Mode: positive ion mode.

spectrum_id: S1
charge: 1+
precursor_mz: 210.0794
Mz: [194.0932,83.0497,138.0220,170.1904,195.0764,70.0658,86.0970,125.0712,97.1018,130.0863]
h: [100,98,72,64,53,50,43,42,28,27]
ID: Ion formula probably C7H16NO4S+. Retention 15.7 min.
Assigned peaks: 138.0220 C3H8NO3S+ loss of C4H8O; 130.0863 C6H12NO2+ loss of CH4O2S; 97.1018 C7H13+; 86.0970 C5H12N+; 83.0497 C5H7O+; 70.0658 C4H8N+

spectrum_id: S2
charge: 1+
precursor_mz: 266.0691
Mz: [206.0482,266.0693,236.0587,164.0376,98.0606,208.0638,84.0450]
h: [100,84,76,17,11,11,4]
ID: Likely formula C9H15NO6S ([M+H]+, ion C9H16NO6S+). Retention 15.7 min.
Assigned peaks: 266.0693 C9H16NO6S+ precursor; 236.0587 C8H14NO5S+ loss of CH2O; 208.0638 C7H14NO4S+ loss of C2H2O2; 206.0482 C7H12NO4S+ loss of C2H4O2; 164.0376 C5H10NO3S+; 98.0606 C5H8NO+; 84.0450 C4H6NO+

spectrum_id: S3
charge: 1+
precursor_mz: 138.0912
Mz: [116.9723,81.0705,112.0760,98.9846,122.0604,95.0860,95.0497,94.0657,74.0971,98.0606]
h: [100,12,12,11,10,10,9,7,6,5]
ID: Composition C8H12NO+; not identified further. Some main peaks are unassigned, so the spectrum may be mixed. Retention 15.7 min.

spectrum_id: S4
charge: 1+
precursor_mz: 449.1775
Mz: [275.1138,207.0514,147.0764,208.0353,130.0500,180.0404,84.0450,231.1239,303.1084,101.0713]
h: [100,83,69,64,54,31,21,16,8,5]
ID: Ion formula probably C19H25N6O7+. Retention 15.7 min.
Assigned peaks: 303.1084 C14H15N4O4+; 208.0353 C8H6N3O4+; 207.0514 C8H7N4O3+; 180.0404 C7H6N3O3+; 147.0764 C5H11N2O3+; 130.0500 C5H8NO3+; 101.0713 C4H9N2O+; 84.0450 C4H6NO+

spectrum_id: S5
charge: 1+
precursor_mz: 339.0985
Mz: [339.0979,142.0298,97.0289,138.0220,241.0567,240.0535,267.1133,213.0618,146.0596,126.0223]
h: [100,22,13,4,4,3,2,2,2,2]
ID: Likely formula C13H20N2O5S ([M+Na]+, ion C13H20N2NaO5S+). Retention 15.7 min.
Structure candidates for C13H20N2O5S [M+Na]+, most likely first: 0.20 Carbapenam 17927-D, CC(=O)NCCSC1CC2C(C(C)O)C(=O)N2C1C(=O)O; 0.04 CC(=O)NCCSC1CC2C(CCO)C(=O)N2C1C(=O)O (in silico); 0.76 something else
Assigned peaks: 339.0979 C13H20N2NaO5S+ precursor; 267.1133 C11H20N2NaO2S+ loss of C2O3; 146.0596 C9H8NO+; 138.0220 C3H8NO3S+; 126.0223 C2H8NO3S+; 97.0289 C5H5O2+

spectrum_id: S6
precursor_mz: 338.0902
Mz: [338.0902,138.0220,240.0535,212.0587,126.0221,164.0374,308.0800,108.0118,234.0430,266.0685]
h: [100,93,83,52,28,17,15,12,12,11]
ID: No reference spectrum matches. Candidate ion formulas, none certain: C12H20NO8S+ 0.78; C15H17ClN3O4+ 0.21. If C12H20NO8S+: peaks explained: 308.0800 C11H18NO7S+, 240.0535 C7H14NO6S+, 234.0430 C8H12NO5S+, 212.0587 C6H14NO5S+, 164.0374 C5H10NO3S+, 138.0220 C3H8NO3S+, 126.0221 C2H8NO3S+, 108.0118 C2H6NO2S+. Precursor loses CH2O to 308.0800. Retention 15.7 min.

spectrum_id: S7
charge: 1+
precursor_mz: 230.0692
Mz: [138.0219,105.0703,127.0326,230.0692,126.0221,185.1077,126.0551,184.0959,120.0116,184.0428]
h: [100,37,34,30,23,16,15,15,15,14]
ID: Tentatively TES, O=S(=O)(O)CCNC(CO)(CO)CO (C6H15NO6S, [M+H]+). This spectrum alone may not be enough to confirm it. Retention 15.8 min.
Structure candidates for C6H15NO6S [M+H]+, most likely first: 0.66 TES, O=S(=O)(O)CCNC(CO)(CO)CO; 0.34 something else
Assigned peaks: 230.0692 C6H16NO6S+ precursor; 138.0219 C3H8NO3S+ loss of C3H8O3; 126.0551 C6H8NO2+; 126.0221 C2H8NO3S+; 120.0116 C3H6NO2S+

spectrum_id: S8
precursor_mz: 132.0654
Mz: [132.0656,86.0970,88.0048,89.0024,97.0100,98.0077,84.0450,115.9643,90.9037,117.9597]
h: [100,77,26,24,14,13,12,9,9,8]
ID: Ion formula probably C5H10NO3+. Some main peaks are unassigned, so the spectrum may be mixed. Retention 15.8 min.

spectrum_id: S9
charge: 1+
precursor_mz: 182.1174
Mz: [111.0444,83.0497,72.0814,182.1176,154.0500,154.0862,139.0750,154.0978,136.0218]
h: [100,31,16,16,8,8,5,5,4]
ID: Likely formula C10H15NO2 ([M+H]+, ion C10H16NO2+). Retention 15.8 min.
Structure candidates for C10H15NO2 [M+H]+, most likely first: 0.09 5-(1-Pyrrolidinylmethyl)-2-furanmethanol, OCc1ccc(CN2CCCC2)o1; 0.09 [5-[(but-3-enylamino)methyl]furan-2-yl]methanol, C=CCCNCc1ccc(CO)o1; 0.82 something else
Assigned peaks: 182.1176 C10H16NO2+ precursor; 154.0862 C8H12NO2+ loss of C2H4; 139.0750 C8H11O2+ loss of C2H5N; 111.0444 C6H7O2+ loss of C4H9N; 83.0497 C5H7O+ loss of C5H9NO; 72.0814 C4H10N+

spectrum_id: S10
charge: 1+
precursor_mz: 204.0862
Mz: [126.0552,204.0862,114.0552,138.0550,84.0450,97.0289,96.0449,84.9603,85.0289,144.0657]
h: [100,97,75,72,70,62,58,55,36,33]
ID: Likely N-acetylglucosamine, CC(=O)NC1C(O)OC(CO)C(O)C1O or a close isomer (C8H15NO6, [M+H-H2O]+). Retention 15.9 min.
Structure candidates, most likely first: 0.18 N-acetylglucosamine, CC(=O)NC1C(O)OC(CO)C(O)C1O as [M+H-H2O]+; 0.08 N-Acetyl-D-Mannosamine, CC(=O)NC(C=O)C(O)C(O)C(O)CO as [M+H-H2O]+; 0.05 CC1=NC2C(O1)OC(CO)C(O)C2O as [M+H]+; 0.03 CC(=O)NC1C(O)C(O)OC(CO)C1O as [M+H-H2O]+; 0.66 something else
Assigned peaks: 204.0862 C8H14NO5+ precursor; 144.0657 C6H10NO3+ loss of C2H4O2; 138.0550 C7H8NO2+ loss of CH6O3; 126.0552 C6H8NO2+ loss of C2H6O3; 114.0552 C5H8NO2+ loss of C3H6O3; 97.0289 C5H5O2+; 96.0449 C5H6NO+; 85.0289 C4H5O2+; 84.0450 C4H6NO+

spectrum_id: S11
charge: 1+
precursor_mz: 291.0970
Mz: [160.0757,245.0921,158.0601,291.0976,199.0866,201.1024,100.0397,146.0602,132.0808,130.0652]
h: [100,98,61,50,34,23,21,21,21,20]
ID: Likely formula C14H14N2O5 ([M+H]+, ion C14H15N2O5+). Likely class: Carboxylic acids and derivatives. Retention 15.9 min.
Assigned peaks: 291.0976 C14H15N2O5+ precursor; 245.0921 C13H13N2O3+ loss of CH2O2; 201.1024 C12H13N2O+ loss of C2H2O4; 199.0866 C12H11N2O+ loss of C2H4O4; 160.0757 C10H10NO+; 158.0601 C10H8NO+; 146.0602 C9H8NO+; 132.0808 C9H10N+; 130.0652 C9H8N+; 100.0397 C4H6NO2+

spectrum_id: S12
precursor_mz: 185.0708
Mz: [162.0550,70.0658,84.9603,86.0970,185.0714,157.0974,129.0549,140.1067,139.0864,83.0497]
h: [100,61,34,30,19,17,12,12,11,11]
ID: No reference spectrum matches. No confident formula. By mass alone: 83.0497 C5H7O+. Retention 15.9 min.

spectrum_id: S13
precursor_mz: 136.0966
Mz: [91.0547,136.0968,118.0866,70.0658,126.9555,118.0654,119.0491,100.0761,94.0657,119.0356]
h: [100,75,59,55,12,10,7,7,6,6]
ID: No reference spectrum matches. No confident formula. Precursor loses H2O to 118.0866. By mass alone: 118.0866 C5H12NO2+. Retention 15.9 min.

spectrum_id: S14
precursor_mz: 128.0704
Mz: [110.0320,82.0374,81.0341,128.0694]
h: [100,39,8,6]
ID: Composition C6H10NO2+; not identified further. A better scan would help confirm this. Some main peaks are unassigned, so the spectrum may be mixed. Retention 15.9 min.

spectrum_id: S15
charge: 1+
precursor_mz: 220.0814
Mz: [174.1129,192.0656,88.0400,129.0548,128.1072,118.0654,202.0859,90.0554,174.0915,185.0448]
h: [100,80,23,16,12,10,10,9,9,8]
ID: Ion formula probably C8H14NO6+. This ion alone may not settle the call. Some main peaks are unassigned, so the spectrum may be mixed. Retention 16.0 min.

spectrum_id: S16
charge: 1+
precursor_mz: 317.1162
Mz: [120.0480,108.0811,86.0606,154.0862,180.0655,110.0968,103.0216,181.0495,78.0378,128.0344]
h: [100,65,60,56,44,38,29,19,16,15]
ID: Tentatively Carbapenam 17927-D, CC(=O)NCCSC1CC2C(C(C)O)C(=O)N2C1C(=O)O or a related isomer (C13H20N2O5S, [M+H]+). Retention 16.0 min.
Structure candidates for C13H20N2O5S [M+H]+, most likely first: 0.20 Carbapenam 17927-D, CC(=O)NCCSC1CC2C(C(C)O)C(=O)N2C1C(=O)O; 0.80 something else
Assigned peaks: 181.0495 C9H9O4+; 180.0655 C9H10NO3+; 154.0862 C8H12NO2+; 128.0344 C5H6NO3+; 120.0480 C4H10NOS+; 110.0968 C7H12N+; 108.0811 C7H10N+; 103.0216 C4H7OS+; 86.0606 C4H8NO+; 78.0378 C2H8NS+

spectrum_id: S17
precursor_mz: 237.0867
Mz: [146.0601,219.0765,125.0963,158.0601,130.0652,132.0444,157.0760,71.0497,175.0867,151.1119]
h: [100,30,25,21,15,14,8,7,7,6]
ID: Ion formula probably C11H13N2O4+. This spectrum alone may not be enough to confirm it. Retention 16.0 min.
Structure candidates for C11H12N2O4 [M+H]+, most likely first: 0.20 3-(3-hydroxy-2-oxo-2,3-dihydro-1H-indol-3-yl)-alanine, NC(CC1(O)C(=O)Nc2ccccc21)C(=O)O; 0.07 O=C(O)C1CC2c3ccccc3N(O)C2(O)N1; 0.03 2-amino-3-(3,4-dihydroxyindol-3-yl)propanoic acid, NC(CC1(O)C=Nc2cccc(O)c21)C(=O)O; 0.70 something else
Assigned peaks: 219.0765 C11H11N2O3+ loss of H2O; 175.0867 C10H11N2O+ loss of CH2O3; 158.0601 C10H8NO+ loss of CH5NO3; 157.0760 C10H9N2+ loss of CH4O4; 146.0601 C9H8NO+ loss of C2H5NO3; 132.0444 C8H6NO+; 130.0652 C9H8N+; 125.0963 C8H13O+; 71.0497 C4H7O+

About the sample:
Species: Streptomyces cattleya
MS platform: Q Exactive
This injection: extract: methanol; medium: R5A; genotype: wild type
Data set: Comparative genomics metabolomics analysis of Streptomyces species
